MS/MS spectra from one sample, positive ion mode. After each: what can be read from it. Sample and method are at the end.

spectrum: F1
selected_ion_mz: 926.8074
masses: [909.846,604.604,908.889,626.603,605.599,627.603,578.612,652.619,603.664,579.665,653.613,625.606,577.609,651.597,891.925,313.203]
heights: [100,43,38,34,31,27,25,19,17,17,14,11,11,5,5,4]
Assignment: Tentative composition C59H106NO6+. The selected precursor is its M+2 isotope peak. Eluted at 4230 s.

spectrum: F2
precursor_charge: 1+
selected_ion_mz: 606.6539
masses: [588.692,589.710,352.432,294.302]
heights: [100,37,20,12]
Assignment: Reads as inorganic or metal-containing ion. Eluted at 4218 s.

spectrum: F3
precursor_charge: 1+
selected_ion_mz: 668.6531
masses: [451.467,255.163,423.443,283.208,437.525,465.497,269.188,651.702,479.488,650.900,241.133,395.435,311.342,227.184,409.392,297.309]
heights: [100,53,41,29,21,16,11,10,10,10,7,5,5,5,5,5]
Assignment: Ion formula C42H86NO4+; adduct and structure open. A better scan would help confirm this. Eluted at 4211 s.

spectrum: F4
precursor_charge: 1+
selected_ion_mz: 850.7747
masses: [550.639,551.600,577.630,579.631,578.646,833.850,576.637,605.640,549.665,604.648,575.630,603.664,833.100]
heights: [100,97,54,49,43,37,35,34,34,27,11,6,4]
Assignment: Tentative composition C53H102NO6+. The selected precursor is its M+2 isotope peak. Eluted at 4226 s.

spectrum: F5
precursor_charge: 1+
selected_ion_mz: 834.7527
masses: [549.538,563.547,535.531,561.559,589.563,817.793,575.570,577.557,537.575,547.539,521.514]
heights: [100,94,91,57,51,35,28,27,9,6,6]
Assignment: Ion formula C52H100NO6+; adduct and structure open. A better scan would help confirm this. Eluted at 4206 s.

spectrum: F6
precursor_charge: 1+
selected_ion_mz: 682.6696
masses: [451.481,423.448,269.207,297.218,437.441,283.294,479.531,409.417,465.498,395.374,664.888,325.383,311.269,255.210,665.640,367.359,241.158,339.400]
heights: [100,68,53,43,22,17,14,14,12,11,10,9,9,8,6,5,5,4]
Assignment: Tentative composition C43H88NO4+. Some main peaks are unassigned, so the spectrum may be mixed. Eluted at 4236 s.

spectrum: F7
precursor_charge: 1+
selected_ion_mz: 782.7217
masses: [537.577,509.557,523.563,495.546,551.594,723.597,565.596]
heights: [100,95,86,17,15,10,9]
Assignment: Tentative composition C48H96NO6+. A better scan would help confirm this. Eluted at 4201 s.

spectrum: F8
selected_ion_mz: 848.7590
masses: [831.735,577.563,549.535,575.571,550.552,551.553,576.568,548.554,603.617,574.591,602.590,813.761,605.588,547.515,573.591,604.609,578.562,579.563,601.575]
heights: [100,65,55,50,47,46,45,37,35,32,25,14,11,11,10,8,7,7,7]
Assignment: Tentative composition C53H100NO6+. The selected precursor is its M+2 isotope peak. Eluted at 4192 s.

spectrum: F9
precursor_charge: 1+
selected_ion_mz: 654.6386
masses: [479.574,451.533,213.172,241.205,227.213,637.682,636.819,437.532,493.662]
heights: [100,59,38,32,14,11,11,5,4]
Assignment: Tentative composition C41H84NO4+. Eluted at 4188 s.

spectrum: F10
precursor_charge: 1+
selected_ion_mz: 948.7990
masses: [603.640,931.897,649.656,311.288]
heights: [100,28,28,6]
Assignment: Tentative composition C61H106NO6+. Eluted at 4209 s.

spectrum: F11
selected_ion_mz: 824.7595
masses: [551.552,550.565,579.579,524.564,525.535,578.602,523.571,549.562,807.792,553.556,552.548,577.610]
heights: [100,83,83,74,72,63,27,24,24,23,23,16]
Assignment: Tentative composition C51H100NO6+. The selected precursor is its M+2 isotope peak. Eluted at 4226 s.

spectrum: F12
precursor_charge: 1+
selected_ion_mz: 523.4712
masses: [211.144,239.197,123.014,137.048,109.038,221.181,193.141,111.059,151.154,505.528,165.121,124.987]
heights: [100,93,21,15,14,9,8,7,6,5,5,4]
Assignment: Ion formula C33H63O4+; adduct and structure open. A better scan would help confirm this. Eluted at 4228 s.

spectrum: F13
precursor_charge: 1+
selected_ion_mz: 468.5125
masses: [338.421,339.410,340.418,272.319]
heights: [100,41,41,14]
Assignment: Ion formula C31H66NO+; adduct and structure open. A better scan would help confirm this. Some main peaks are unassigned, so the spectrum may be mixed. Eluted at 4206 s.

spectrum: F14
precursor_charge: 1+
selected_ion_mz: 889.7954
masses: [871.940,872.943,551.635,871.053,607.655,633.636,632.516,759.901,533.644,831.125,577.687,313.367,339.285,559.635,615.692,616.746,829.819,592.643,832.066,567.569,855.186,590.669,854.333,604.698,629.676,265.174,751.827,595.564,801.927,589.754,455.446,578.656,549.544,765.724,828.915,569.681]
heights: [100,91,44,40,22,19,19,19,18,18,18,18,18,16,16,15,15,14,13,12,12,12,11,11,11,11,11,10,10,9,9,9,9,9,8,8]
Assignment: Tentative composition C55H105N2O6+. Another ion of the same compound would help confirm this. Eluted at 4231 s.

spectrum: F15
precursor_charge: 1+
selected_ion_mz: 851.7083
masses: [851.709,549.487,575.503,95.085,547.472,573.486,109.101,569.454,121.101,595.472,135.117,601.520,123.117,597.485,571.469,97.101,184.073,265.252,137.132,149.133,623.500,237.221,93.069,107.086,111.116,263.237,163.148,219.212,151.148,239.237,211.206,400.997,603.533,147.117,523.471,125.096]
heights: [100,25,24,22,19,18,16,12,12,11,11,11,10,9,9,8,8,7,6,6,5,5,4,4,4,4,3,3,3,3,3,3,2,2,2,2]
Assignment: Low-mass fragments fit 163.148 C12H19+, 151.148 C11H19+, 149.133 C11H17+, 147.117 C11H15+, 137.132 C10H17+, 135.117 C10H15+, 125.096 C8H13O+, 123.117 C9H15+, 121.101 C9H13+, 111.116 C8H15+, 109.101 C8H13+, 107.086 C8H11+, 97.101 C7H13+, 95.085 C7H11+, 93.069 C7H9+. Formula: undetermined. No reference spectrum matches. Eluted at 4192 s.

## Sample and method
Species: Homo sapiens
MS platform: LTQ Orbitrap Velos
Preparation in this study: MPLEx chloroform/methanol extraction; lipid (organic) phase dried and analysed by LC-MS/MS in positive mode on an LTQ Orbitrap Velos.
Method: lipidomics, positive mode
Treatment: MERS-CoV delta35 mutant infection
Material: Calu-3 2B4 cells
Time: 18 hours
Dataset: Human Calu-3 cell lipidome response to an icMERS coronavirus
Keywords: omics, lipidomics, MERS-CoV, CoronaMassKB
